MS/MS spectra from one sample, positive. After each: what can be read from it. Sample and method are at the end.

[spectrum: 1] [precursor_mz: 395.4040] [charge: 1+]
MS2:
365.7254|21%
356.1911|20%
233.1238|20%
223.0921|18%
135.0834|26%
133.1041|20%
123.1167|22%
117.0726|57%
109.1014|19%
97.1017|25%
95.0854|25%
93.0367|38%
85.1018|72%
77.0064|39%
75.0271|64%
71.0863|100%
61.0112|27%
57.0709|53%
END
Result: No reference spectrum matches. No formula scored well. Fragments with one fitting formula: 123.1167 C9H15+, 109.1014 C8H13+, 97.1017 C7H13+, 95.0854 C7H11+, 85.1018 C6H13+, 71.0863 C5H11+. Retention 14.8 min. Collision energy 30.

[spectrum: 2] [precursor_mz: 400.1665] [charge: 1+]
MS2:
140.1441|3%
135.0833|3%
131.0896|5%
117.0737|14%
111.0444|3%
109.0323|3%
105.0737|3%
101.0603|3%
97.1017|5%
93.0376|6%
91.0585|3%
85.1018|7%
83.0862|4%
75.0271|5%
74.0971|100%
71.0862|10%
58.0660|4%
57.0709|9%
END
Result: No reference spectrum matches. No formula scored well. Fragments with one fitting formula: 97.1017 C7H13+, 85.1018 C6H13+, 74.0971 C4H12N+, 71.0862 C5H11+. Retention 15.0 min. Collision energy 30.

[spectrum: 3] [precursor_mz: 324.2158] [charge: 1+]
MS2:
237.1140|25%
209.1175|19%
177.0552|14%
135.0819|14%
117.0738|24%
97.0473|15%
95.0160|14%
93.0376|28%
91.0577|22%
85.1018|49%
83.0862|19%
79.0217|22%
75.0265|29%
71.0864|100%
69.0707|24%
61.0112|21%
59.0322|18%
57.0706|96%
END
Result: C18H30NO4+; most likely C18H26O4 as [M+NH4]+. No structure assigned. Estimated probability 0.81. Retention 14.8 min. Collision energy 30.
Peak assignments: m/z 57.0706 C4H9+; m/z 69.0707 C5H9+; m/z 71.0864 C5H11+; m/z 83.0862 C6H11+; m/z 85.1018 C6H13+; m/z 135.0819 C9H11O+; m/z 177.0552 C10H9O3+; m/z 209.1175 C12H17O3+

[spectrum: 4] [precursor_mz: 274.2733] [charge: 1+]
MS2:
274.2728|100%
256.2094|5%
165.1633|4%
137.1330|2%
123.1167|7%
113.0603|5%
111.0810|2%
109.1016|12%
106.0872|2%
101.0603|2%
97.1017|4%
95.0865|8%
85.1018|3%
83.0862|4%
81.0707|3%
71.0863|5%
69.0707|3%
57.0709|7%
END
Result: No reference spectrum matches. No formula scored well. Fragments with one fitting formula: 106.0872 C4H12NO2+, 85.1018 C6H13+, 71.0863 C5H11+, 69.0707 C5H9+. Retention 15.1 min. Collision energy 30.

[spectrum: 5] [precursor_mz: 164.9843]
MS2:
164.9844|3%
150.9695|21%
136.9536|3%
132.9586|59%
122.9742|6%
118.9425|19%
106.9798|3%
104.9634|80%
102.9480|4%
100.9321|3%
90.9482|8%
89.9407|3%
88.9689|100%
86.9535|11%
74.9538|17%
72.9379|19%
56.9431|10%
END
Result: Likely inorganic or metal-containing ion. Estimated probability 0.80. Retention 14.9 min. Collision energy 30.

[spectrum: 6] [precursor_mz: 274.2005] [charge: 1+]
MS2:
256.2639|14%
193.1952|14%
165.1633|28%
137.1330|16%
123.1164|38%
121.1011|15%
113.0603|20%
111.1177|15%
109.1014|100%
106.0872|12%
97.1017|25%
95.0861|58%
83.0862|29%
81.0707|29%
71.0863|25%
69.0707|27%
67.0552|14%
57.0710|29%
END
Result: C14H28NO4+; most likely C14H24O4 as [M+NH4]+. No structure assigned. Estimated probability 0.88. Retention 15.2 min. Collision energy 30.
Peak assignments: m/z 57.0710 C4H9+; m/z 67.0552 C5H7+; m/z 69.0707 C5H9+; m/z 71.0863 C5H11+; m/z 81.0707 C6H9+; m/z 83.0862 C6H11+; m/z 95.0861 C7H11+; m/z 97.1017 C7H13+; m/z 109.1014 C8H13+; m/z 111.1177 C8H15+; m/z 113.0603 C6H9O2+; m/z 121.1011 C9H13+; m/z 123.1164 C9H15+; m/z 137.1330 C10H17+

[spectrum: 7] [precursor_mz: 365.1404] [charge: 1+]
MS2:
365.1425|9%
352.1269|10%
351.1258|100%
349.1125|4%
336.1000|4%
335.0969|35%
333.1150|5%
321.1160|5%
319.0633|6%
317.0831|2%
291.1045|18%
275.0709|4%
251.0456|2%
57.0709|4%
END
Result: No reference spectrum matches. Ranked ion formulas (unconfirmed): C22H22ClN2O+ (46% of fragment height). Retention 15.0 min. Collision energy 30.

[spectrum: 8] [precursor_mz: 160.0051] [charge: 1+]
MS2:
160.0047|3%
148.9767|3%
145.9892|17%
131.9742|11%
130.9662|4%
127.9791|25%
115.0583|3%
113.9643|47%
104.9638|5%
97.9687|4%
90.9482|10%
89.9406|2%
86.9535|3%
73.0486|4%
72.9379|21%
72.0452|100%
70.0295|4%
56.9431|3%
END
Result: Likely inorganic or metal-containing ion. Estimated probability 0.80. Retention 15.1 min. Collision energy 30.

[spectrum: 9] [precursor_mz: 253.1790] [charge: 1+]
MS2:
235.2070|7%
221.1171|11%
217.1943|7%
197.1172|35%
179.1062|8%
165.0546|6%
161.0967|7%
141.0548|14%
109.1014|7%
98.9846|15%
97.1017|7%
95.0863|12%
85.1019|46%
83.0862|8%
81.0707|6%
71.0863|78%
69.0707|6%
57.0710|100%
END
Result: C15H25O3+; most likely C15H24O3 as [M+H]+. No structure assigned. Estimated probability 0.78. Retention 15.0 min. Collision energy 30.
Peak assignments: m/z 57.0710 C4H9+; m/z 69.0707 C5H9+; m/z 71.0863 C5H11+; m/z 81.0707 C6H9+; m/z 83.0862 C6H11+; m/z 85.1019 C6H13+; m/z 95.0863 C7H11+; m/z 97.1017 C7H13+; m/z 109.1014 C8H13+; m/z 141.0548 C7H9O3+; m/z 197.1172 C11H17O3+ (C4H8 lost)

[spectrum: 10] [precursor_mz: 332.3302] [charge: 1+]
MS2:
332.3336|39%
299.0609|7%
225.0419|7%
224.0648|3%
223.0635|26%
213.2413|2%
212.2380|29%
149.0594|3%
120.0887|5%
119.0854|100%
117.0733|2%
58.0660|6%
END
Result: [M]+ of C23H42N; a weak lead is Benzyl-dimethyl-tetradecylammonium, CCCCCCCCCCCCCC[N+](C)(C)Cc1ccccc1 or something close to it. The call may need more than this one scan. Estimated probability 0.64. Retention 15.2 min. Collision energy 30.
Structure candidates for C23H42N [M]+, most likely first: Benzyl-dimethyl-tetradecylammonium, CCCCCCCCCCCCCC[N+](C)(C)Cc1ccccc1 (64%); not listed (36%)
Peak assignments: m/z 58.0660 C3H8N+; m/z 119.0854 C9H11+; m/z 212.2380 C14H30N+; m/z 332.3336 precursor

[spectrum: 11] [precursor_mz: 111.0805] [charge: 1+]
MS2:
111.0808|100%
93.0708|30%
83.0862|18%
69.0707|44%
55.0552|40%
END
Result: Composition C7H11O+; not identified further. Estimated probability 1.00. Retention 15.1 min. Collision energy 30.
Structure candidates, most likely first: 5-propyloxolan-2-one, CCCC1CCC(=O)O1 as [M+H-H2O]+ (30%); 2-Ethyl-5-methylfuran, CCc1ccc(C)o1 as [M+H]+ (3%); not listed (67%)
Peak assignments: m/z 55.0552 C4H7+ (C3H4O lost); m/z 69.0707 C5H9+ (C2H2O lost); m/z 83.0862 C6H11+ (CO lost); m/z 93.0708 C7H9+ (H2O lost); m/z 111.0808 precursor

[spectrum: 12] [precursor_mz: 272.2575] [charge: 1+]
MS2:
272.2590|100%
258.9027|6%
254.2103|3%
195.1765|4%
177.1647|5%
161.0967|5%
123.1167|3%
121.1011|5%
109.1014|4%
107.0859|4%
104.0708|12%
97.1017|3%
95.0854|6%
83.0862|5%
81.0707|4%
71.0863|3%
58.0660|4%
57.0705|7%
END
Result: Tentative composition C16H34NO2+. Estimated probability 0.85. Retention 14.8 min. Collision energy 30.
Peak assignments: m/z 57.0705 C4H9+; m/z 58.0660 C3H8N+; m/z 71.0863 C5H11+; m/z 81.0707 C6H9+; m/z 83.0862 C6H11+; m/z 95.0854 C7H11+; m/z 97.1017 C7H13+; m/z 104.0708 C4H10NO2+; m/z 107.0859 C8H11+; m/z 109.1014 C8H13+; m/z 121.1011 C9H13+; m/z 123.1167 C9H15+; m/z 177.1647 C13H21+ (C3H13NO2 lost); m/z 272.2590 precursor

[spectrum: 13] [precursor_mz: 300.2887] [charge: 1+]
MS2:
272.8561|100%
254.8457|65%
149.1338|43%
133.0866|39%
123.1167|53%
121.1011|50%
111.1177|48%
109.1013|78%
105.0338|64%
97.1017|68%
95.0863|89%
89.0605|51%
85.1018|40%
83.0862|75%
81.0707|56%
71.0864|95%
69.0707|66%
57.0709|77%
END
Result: C18H38NO2+; most likely C18H34O2 as [M+NH4]+. No structure assigned. Estimated probability 0.97. Retention 15.0 min. Collision energy 30.
Peak assignments: m/z 57.0709 C4H9+; m/z 69.0707 C5H9+; m/z 71.0864 C5H11+; m/z 81.0707 C6H9+; m/z 83.0862 C6H11+; m/z 85.1018 C6H13+; m/z 95.0863 C7H11+; m/z 97.1017 C7H13+; m/z 109.1013 C8H13+; m/z 111.1177 C8H15+; m/z 121.1011 C9H13+; m/z 123.1167 C9H15+; m/z 149.1338 C11H17+

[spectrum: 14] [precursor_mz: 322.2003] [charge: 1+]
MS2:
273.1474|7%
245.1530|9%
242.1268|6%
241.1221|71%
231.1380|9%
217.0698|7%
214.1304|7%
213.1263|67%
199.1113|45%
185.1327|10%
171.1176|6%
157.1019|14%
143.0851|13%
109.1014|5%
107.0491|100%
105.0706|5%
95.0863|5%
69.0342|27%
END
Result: C18H28NO4+; most likely C18H24O4 as [M+NH4]+. No structure assigned. Retention 15.0 min. Collision energy 30.

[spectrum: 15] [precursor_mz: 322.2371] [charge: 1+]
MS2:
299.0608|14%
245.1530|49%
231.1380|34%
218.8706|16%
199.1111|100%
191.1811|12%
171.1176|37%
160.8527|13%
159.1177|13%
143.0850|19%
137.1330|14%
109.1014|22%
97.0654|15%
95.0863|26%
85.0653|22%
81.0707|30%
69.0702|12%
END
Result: C19H32NO3+; most likely C19H28O3 as [M+NH4]+. No structure assigned. Retention 15.0 min. Collision energy 30.

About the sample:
Source: Homo sapiens
MS platform: Agilent 6545 QTOF
Sample metadata: strain: MDA-MB-231; extract: 80% methanol; genotype: KDM2B knockdown (shKDM2B); material: breast cancer cells; chromatography: Reversed phase; Agilent InfityLab Poroshell 120 SB-C18 (100 x 2.1mm, 2.7um)
Data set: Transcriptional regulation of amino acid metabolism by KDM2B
